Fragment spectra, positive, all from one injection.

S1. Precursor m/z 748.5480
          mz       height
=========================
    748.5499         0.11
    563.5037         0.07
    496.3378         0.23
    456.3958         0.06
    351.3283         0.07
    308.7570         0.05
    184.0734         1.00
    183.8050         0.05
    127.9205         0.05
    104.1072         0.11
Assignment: Tentatively the lipid PC 32:1;O (C40H78NO9P, [M+H]+).
Peaks:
- m/z 748.5499 C40H79NO9P+ precursor
- m/z 563.5037 C36H67O4+
- m/z 184.0734 C5H15NO4P+
- m/z 104.1072 C5H14NO+

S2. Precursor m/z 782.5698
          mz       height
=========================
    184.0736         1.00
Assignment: Probably PC 36:4, C44H80NO8P, as [M+H]+.
Peaks:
- m/z 184.0736 C5H15NO4P+

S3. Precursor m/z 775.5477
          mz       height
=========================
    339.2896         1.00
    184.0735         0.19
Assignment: Likely formula C42H79O10P ([M+H]+, ion C42H80O10P+).
Peaks:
- m/z 339.2896 C21H39O3+
- m/z 184.0735 C9H12O4+•

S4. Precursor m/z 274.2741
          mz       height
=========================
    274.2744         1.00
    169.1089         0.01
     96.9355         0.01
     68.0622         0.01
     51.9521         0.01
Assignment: Ion formula probably C16H36NO2+.

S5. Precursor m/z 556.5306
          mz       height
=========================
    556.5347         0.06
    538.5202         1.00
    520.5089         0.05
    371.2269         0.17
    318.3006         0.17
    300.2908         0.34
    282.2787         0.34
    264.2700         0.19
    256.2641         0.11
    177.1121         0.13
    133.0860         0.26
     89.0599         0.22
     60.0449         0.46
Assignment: Probably Cer 34:0;O3, C34H69NO4, as [M+H]+.
Peaks:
- m/z 556.5347 C34H70NO4+ precursor
- m/z 538.5202 C34H68NO3+ (H2O lost)
- m/z 520.5089 C34H66NO2+ (2 H2O lost)
- m/z 318.3006 C18H40NO3+
- m/z 300.2908 C18H38NO2+
- m/z 282.2787 C18H36NO+
- m/z 264.2700 C18H34N+
- m/z 256.2641 C16H34NO+
- m/z 60.0449 C2H6NO+

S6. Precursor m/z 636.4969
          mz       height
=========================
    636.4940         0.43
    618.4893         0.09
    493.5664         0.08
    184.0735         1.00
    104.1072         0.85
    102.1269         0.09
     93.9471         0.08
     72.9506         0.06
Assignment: Tentatively the lipid LPC 26:0 (C34H70NO7P, [M+H]+).
Peaks:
- m/z 636.4940 C34H71NO7P+ precursor
- m/z 618.4893 C34H69NO6P+ (H2O lost)
- m/z 184.0735 C5H15NO4P+
- m/z 104.1072 C5H14NO+
- m/z 102.1269 C6H16N+

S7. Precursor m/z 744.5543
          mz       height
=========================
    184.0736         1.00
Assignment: Likely formula C41H78NO8P ([M+H]+, ion C41H79NO8P+). Class: Glycerophospholipids.
Peaks:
- m/z 184.0736 C5H15NO4P+

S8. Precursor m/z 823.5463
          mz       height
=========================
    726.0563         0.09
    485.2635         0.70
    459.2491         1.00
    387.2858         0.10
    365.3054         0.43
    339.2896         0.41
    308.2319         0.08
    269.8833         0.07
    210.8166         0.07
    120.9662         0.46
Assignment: Ion formula probably C44H81NaO10P+.
Peaks:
- m/z 485.2635 C23H43NaO7P+
- m/z 459.2491 C21H41NaO7P+
- m/z 387.2858 C23H40NaO3+
- m/z 365.3054 C23H41O3+
- m/z 339.2896 C21H39O3+

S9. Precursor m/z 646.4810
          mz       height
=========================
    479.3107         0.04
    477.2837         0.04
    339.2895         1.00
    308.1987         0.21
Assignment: Ion formula probably C35H69NO7P+.
Peaks:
- m/z 339.2895 C21H39O3+
- m/z 308.1987 C14H31NO4P+

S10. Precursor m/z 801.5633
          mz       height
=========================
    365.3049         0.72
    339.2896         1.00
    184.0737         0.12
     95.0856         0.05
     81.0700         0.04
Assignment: Ion formula probably C44H82O10P+.
Peaks:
- m/z 365.3049 C23H41O3+
- m/z 339.2896 C21H39O3+
- m/z 184.0737 C9H12O4+•
- m/z 95.0856 C7H11+
- m/z 81.0700 C6H9+

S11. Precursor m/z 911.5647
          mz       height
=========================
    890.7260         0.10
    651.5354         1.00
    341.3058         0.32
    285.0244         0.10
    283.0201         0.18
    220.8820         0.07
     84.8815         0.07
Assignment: Probably PI 40:6, C49H83O13P, as [M+H]+.
Peaks:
- m/z 341.3058 C21H41O3+
- m/z 285.0244 C11H9O9+

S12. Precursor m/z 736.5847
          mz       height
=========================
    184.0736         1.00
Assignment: Ranked ion formulas (unconfirmed): C40H83NO8P+, score 0.28. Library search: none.

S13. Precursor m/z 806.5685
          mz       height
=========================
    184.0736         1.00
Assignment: Probably PC 38:6, C46H80NO8P, as [M+H]+.
Peaks:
- m/z 184.0736 C5H15NO4P+

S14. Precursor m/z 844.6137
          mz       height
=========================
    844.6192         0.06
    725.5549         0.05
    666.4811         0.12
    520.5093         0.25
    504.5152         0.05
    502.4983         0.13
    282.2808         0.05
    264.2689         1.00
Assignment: Probably Hex2Cer 34:1;O2, C46H87NO13, as [M+H-H2O]+.
Peaks:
- m/z 844.6192 C46H86NO12+ precursor
- m/z 725.5549 C42H77O9+
- m/z 666.4811 C34H68NO11+
- m/z 520.5093 C34H66NO2+
- m/z 504.5152 C34H66NO+
- m/z 502.4983 C34H64NO+
- m/z 282.2808 C18H36NO+
- m/z 264.2689 C18H34N+

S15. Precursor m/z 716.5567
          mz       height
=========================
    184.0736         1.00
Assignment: Likely formula C40H78NO7P ([M+H]+, ion C40H79NO7P+).
Peaks:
- m/z 184.0736 C5H15NO4P+

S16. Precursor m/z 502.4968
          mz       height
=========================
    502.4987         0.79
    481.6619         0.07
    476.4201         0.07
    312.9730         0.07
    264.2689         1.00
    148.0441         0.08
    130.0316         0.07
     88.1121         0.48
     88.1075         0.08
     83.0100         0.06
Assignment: Ion formula probably C34H64NO+. This ion alone may not settle the call.
Peaks:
- m/z 502.4987 C34H64NO+ precursor
- m/z 264.2689 C18H34N+
- m/z 88.1121 C5H14N+

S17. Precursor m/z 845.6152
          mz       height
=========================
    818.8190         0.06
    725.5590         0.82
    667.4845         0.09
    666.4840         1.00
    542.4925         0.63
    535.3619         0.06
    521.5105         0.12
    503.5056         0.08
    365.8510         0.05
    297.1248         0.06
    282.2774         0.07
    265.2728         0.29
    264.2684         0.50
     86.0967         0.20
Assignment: Ion formula probably C46H86NO12+. What was isolated is the M+1 isotope of that ion.

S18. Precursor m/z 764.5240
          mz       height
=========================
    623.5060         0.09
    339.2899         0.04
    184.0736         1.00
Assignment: Ion formula probably C41H76NNaO8P+.
Peaks:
- m/z 339.2899 C21H39O3+

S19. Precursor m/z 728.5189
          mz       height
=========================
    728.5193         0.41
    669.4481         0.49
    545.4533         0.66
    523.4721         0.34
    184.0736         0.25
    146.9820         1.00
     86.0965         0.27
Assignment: Likely formula C38H76NO8P ([M+Na]+, ion C38H76NNaO8P+). Class: Glycerophospholipids.
Peaks:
- m/z 728.5193 C38H76NNaO8P+ precursor
- m/z 669.4481 C35H67NaO8P+ (C3H9N lost)
- m/z 545.4533 C33H62NaO4+
- m/z 146.9820 C2H5NaO4P+
- m/z 86.0965 C5H12N+

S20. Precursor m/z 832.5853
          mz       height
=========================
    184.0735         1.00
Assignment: Likely formula C48H82NO8P ([M+H]+, ion C48H83NO8P+).
Peaks:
- m/z 184.0735 C5H15NO4P+

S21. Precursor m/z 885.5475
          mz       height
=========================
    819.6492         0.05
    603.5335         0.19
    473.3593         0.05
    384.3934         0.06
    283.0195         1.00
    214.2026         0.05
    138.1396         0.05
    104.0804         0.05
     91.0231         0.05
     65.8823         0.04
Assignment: Probably PI 36:2, C45H83O13P, as [M+Na]+.
Peaks:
- m/z 473.3593 C28H50NaO4+
- m/z 283.0195 C6H13NaO9P+

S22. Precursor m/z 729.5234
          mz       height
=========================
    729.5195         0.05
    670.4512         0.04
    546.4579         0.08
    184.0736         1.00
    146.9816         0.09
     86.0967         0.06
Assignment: Ion formula C38H76NNaO8P+; adduct and structure open. What was isolated is the M+1 isotope of that ion.

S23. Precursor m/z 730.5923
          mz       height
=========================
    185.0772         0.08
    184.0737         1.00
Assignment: Probably SM 36:2;O2, C41H81N2O6P, as [M+H]+. What was isolated is the M+1 isotope of that ion.

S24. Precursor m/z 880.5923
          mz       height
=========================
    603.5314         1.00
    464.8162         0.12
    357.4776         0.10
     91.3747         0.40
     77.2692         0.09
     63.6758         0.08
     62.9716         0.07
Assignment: Ion formula probably C45H87NO13P+. This ion alone may not settle the call.

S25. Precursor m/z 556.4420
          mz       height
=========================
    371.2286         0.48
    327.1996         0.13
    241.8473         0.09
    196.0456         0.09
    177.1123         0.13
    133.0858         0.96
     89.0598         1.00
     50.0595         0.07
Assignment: Likely Octaethylene glycol monododecyl ether, CCCCCCCCCCCCOCCOCCOCCOCCOCCOCCOCCOCCO or a close isomer (C28H58O9, [M+NH4]+).
Candidates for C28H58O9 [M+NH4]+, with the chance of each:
- Octaethylene glycol monododecyl ether, CCCCCCCCCCCCOCCOCCOCCOCCOCCOCCOCCOCCO, p=74%
- not listed, p=26%
Peaks:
- m/z 371.2286 C16H35O9+
- m/z 196.0456 C5H10NO7+
- m/z 177.1123 C8H17O4+
- m/z 133.0858 C6H13O3+
- m/z 89.0598 C4H9O2+

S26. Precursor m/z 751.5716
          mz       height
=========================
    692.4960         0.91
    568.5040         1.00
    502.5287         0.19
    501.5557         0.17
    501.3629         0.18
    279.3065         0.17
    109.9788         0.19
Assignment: Probably SM 36:2;O2, C41H81N2O6P, as [M+Na]+.

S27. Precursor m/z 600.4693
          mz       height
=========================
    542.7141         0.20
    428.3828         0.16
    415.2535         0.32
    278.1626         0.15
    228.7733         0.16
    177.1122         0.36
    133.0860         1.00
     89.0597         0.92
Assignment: Likely Polidocanol, CCCCCCCCCCCCOCCOCCOCCOCCOCCOCCOCCOCCOCCO or a close isomer (C30H62O10, [M+NH4]+). Class: Organooxygen compounds.
Candidates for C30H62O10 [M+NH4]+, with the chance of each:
- Polidocanol, CCCCCCCCCCCCOCCOCCOCCOCCOCCOCCOCCOCCOCCO, p=70%
- not listed, p=30%
Peaks:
- m/z 415.2535 C18H39O10+
- m/z 177.1122 C8H17O4+
- m/z 133.0860 C6H13O3+
- m/z 89.0597 C4H9O2+

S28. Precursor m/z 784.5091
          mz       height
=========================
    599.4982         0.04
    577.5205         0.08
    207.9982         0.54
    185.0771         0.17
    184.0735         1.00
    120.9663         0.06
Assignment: Ion formula probably C40H76NNaO10P+.
Peaks:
- m/z 577.5205 C37H69O4+
- m/z 207.9982 C3H8NNaO6P+

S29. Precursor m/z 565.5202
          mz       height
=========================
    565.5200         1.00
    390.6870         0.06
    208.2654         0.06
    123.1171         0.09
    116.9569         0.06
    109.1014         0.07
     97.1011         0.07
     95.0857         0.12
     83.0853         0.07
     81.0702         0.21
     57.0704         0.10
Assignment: Ion formula probably C36H69O4+.
Peaks:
- m/z 565.5200 C36H69O4+ precursor
- m/z 123.1171 C9H15+
- m/z 109.1014 C8H13+
- m/z 97.1011 C7H13+
- m/z 95.0857 C7H11+
- m/z 83.0853 C6H11+
- m/z 81.0702 C6H9+
- m/z 57.0704 C4H9+

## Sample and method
Species: Homo sapiens
Mass spectrometer: Thermo Q Exactive Orbitrap
Extract: butanol-methanol (1:1)
Method: positive polarity, reversed-phase C18
Material: LNCaP AI cells
Strain: LNCaP AI
This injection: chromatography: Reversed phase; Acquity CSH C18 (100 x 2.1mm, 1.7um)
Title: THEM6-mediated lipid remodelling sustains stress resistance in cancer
